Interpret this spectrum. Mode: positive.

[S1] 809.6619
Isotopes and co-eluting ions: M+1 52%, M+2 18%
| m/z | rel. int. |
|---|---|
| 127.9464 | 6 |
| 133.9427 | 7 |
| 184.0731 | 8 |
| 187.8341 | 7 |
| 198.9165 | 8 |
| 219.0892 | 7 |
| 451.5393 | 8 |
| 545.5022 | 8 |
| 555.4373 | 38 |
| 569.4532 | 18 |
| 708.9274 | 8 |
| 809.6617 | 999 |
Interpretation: Best ion formula, uncertain: C50H90NaO6+. Estimated probability 0.63. Elutes at 660 s. CE 23.
Peaks: m/z 184.0731 C9H12O4+•; m/z 555.4373 C34H60NaO4+; m/z 569.4532 C35H62NaO4+; m/z 809.6617 C50H90NaO6+ precursor

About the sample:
Organism: Homo sapiens
Instrument: Thermo Orbitrap Exploris 240
This injection: time: 24 hours post infection; strain: HFF-hTERT fibroblasts; treatment: HCMV infection (TB40/E-GFP); material: cultured fibroblast cells; sample source: Primary human fibroblast cells (HFF)
Study: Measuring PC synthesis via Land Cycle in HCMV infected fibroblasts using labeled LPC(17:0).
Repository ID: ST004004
